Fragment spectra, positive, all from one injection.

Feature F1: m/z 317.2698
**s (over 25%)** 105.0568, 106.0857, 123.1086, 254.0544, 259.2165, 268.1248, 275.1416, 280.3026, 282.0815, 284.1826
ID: Low-mass fragments fit 106.0857 C4H12NO2+. Retention 20.3 min.

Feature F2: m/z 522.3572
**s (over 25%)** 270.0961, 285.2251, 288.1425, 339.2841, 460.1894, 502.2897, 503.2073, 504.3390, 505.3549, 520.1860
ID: Ion formula probably C26H53NO7P+. Some main peaks are unassigned, so the spectrum may be mixed. Retention 18.6 min.

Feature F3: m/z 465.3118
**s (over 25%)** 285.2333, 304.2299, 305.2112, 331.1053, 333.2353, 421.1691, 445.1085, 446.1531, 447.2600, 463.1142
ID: Not annotated. Retention 19.0 min.

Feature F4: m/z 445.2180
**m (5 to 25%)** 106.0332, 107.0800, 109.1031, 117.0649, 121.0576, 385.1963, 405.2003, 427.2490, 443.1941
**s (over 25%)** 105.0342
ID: Low-mass fragments fit 109.1031 C8H13+, 107.0800 C3H11N2O2+. Ranked ion formulas (unconfirmed): C24H33N2O4S+ (score 0.09, explains 79%). Retention 19.2 min.

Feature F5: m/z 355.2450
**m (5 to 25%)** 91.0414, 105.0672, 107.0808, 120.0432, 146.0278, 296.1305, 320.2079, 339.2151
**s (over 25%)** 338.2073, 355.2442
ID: Neutral losses: H2O + NH3 to 320.2079. Retention 19.5 min.

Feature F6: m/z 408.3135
**w (up to 5%)** 105.0638, 121.1033, 338.2545, 391.2964
**m (5 to 25%)** 337.2539 [C24H33O+ loss of H9NO3], 356.2637, 374.2668 [C23H36NO3+ loss of CH6O], 408.3125 [C24H42NO4+ precursor]
**s (over 25%)** 355.2633 [C24H35O2+ loss of 2 H2O + NH3], 373.2740 [C24H37O3+ loss of H2O + NH3]
ID: C24H42NO4+; most likely C24H38O4 as [M+NH4]+. No structure assigned. Likely class: Steroids and steroid derivatives. Estimated probability 0.96. Retention 18.5 min.
Possible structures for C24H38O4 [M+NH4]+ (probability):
- 3a,7k-chenodeoxy-cholic-acid, CC(CCC(=O)O)C1CCC2C3C(=O)CC4CC(O)CCC4(C)C3CCC12C: 0.30
- 12alpha-hydroxy-3-oxo-5beta-cholan-24-oate, CC(CCC(=O)O)C1CCC2C3CCC4CC(=O)CCC4(C)C3CC(O)C12C: 0.17
- CC(CCC(=O)O)C1CCC2C3CC(=O)C4CC(O)CCC4(C)C3CCC12C: 0.05
- something else: 0.48

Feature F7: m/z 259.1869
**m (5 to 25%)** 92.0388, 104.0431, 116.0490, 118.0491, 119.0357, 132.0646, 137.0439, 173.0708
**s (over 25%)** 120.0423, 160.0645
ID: Unknown. Retention 20.2 min.

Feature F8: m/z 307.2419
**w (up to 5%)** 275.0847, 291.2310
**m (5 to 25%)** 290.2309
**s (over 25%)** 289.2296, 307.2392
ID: Ion formula probably C16H36O3P+. Estimated probability 0.66. Retention 18.3 min.

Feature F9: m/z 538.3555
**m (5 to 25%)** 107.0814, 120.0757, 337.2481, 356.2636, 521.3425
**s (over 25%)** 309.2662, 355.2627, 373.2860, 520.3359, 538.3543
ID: Unknown. Retention 19.7 min.

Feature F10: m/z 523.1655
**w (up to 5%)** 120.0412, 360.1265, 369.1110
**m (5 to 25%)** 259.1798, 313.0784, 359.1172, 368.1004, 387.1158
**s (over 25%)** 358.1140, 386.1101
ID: Ranked ion formulas (unconfirmed): C34H23N2O4+ (score 0.20, explains 94%); C29H23N4O6+ (score 0.10, explains 94%). Retention 20.3 min.

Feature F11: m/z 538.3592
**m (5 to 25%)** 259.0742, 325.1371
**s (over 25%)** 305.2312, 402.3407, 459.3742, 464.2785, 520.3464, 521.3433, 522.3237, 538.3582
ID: Neutral losses: H2O to 520.3464. Ranked ion formulas (unconfirmed): C30H52NO5S+ (score 0.33, explains 77%). Retention 19.3 min.

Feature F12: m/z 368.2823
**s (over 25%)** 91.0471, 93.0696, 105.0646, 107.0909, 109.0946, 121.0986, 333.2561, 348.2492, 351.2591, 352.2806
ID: Low-mass fragments fit 105.0646 C3H9N2O2+. Retention 19.8 min.

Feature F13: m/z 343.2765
**m (5 to 25%)** 109.1082, 110.1026, 282.2809, 300.2820, 303.1111, 310.1824, 324.1822, 327.2379, 341.0988
**s (over 25%)** 326.2470 [C22H32NO+ loss of NH3]
ID: Ion formula probably C22H35N2O+. Estimated probability 0.52. Retention 19.7 min.

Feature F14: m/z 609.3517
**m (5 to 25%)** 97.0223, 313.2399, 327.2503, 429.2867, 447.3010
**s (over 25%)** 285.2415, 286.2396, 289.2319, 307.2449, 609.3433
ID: Neutral losses: C6H10O5 to 447.3010, C6H12O6 to 429.2867, C12H20O10 to 285.2415. Retention 18.3 min.

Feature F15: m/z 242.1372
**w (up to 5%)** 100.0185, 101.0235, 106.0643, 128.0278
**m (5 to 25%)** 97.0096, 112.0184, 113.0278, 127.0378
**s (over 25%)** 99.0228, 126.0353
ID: Ranked ion formulas (unconfirmed): C12H20NO4+ (score 0.17, explains 71%). Retention 18.7 min.

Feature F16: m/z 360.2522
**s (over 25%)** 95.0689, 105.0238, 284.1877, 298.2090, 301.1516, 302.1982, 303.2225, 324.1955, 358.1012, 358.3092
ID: No annotation. Retention 20.8 min.

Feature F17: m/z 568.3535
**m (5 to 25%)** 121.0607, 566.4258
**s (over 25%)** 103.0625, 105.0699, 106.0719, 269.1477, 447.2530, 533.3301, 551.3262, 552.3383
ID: Neutral losses: NH3 to 551.3262. Retention 19.7 min.

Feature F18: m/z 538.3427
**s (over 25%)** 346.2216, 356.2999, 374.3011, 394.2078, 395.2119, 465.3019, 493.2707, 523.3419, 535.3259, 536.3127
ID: Not annotated. Retention 20.6 min.

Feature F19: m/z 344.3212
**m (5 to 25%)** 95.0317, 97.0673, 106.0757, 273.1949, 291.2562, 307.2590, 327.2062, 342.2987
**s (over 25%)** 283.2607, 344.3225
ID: Ranked ion formulas (unconfirmed): C20H42NO3+ (score 0.09, explains 28%). Retention 20.7 min.

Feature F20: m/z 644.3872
**w (up to 5%)** 97.0250, 109.0991, 287.2519, 339.1556, 609.3476
**m (5 to 25%)** 286.2505, 304.2570
**s (over 25%)** 285.2430 [C17H33O3+], 303.2532 [C17H35O4+]
ID: Ion formula probably C29H58NO14+. Retention 18.2 min.

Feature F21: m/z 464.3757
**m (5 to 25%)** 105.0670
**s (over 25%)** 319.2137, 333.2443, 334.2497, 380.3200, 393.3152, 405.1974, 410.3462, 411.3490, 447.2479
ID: Ion formula probably C28H50NO4+. Some main peaks are unassigned, so the spectrum may be mixed. Retention 19.4 min.

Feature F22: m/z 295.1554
**m (5 to 25%)** 93.0271, 275.0363, 276.0346, 277.1501, 279.1395, 295.1521 [C16H23O5+ precursor]
**s (over 25%)** 107.0483 [C7H7O+ loss of C9H16O4], 121.0292 [C7H5O2+ loss of C9H18O3], 122.0321, 149.0221 [C8H5O3+ loss of C8H18O2]
ID: Ion formula probably C16H23O5+. Estimated probability 0.58. Retention 18.5 min.
Possible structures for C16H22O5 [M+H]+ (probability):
- Mono(2-ethyl-5-hydroxyhexyl)phthalate, CCC(CCC(C)O)COC(=O)c1ccccc1C(=O)O: 0.17
- something else: 0.83

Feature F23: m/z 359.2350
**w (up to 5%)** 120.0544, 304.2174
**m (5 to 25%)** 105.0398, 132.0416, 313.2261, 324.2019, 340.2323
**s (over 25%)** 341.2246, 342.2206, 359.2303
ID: Neutral losses: H2O to 341.2246, CH2O2 to 313.2261. Retention 18.7 min.

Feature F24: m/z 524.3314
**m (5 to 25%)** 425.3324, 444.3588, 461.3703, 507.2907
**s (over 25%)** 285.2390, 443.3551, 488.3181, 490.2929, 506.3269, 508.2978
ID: No confident match or formula. Retention 19.8 min.

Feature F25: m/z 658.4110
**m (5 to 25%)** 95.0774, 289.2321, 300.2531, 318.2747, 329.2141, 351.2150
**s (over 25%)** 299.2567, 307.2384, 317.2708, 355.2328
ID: Ranked ion formulas (unconfirmed): C41H56NO6+ (score 0.10, explains 83%). Retention 19.5 min.

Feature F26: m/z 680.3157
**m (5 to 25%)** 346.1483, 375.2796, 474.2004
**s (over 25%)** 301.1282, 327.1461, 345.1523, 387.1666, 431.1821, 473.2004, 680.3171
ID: Ranked ion formulas (unconfirmed): C30H50NO16+ (score 0.31, explains 97%). Retention 19.5 min.

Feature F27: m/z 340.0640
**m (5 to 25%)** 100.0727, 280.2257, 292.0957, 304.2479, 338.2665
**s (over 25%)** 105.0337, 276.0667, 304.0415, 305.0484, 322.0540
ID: Neutral losses: H2O to 322.0540, 2 H2O to 304.0415. Ranked ion formulas (unconfirmed): C18H14NO4S+ (score 0.31, explains 49%). Retention 18.6 min.

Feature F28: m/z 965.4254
**s (over 25%)** 327.1405, 345.1527, 346.1584, 413.1833 [C20H29O9+], 431.1956 [C20H31O10+], 432.1979, 517.2275, 518.2297, 603.2666 [C28H43O14+], 604.2700
ID: Ion formula probably C44H69O23+. This ion alone may not settle the call. Estimated probability 0.56. Retention 21.0 min.

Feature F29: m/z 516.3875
**w (up to 5%)** 126.1272, 365.3091, 382.3360
**m (5 to 25%)** 98.0915, 381.3335
**s (over 25%)** 380.3322 [C27H42N+ loss of C8H8O2], 516.3843 [C35H50NO2+ precursor]
ID: Ion formula probably C35H50NO2+. Likely class: Steroids and steroid derivatives. Estimated probability 0.86. Retention 19.7 min.
Possible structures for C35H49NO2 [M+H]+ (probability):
- CC1CCC2C(C)C3C(CC4C5CC=C6CC(OC(=O)Cc7ccccc7)CCC6(C)C5CCC43C)N2C1 (in silico): 0.08
- CC1CCC2C(C)C3CCC4C(CC5C4CC=C4CC(OC(=O)Cc6ccccc6)CCC45C)C3CN2C1 (in silico): 0.06
- something else: 0.86

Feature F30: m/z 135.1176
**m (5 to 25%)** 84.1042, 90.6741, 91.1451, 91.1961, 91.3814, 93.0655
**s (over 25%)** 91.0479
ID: Ion formula probably C10H15+. Some main peaks are unassigned, so the spectrum may be mixed. Retention 19.8 min.

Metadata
Listed for the study as a whole: Salinispora, Pseudomonas stutzeri, Pseudomonas plecoglossicida, Bacillus velezensis
MS platform: micrOTOF-Q II
Preparation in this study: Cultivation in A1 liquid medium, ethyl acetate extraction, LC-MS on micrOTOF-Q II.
This injection: medium: A1 liquid medium; extract: ethyl acetate; material: culture extract
Data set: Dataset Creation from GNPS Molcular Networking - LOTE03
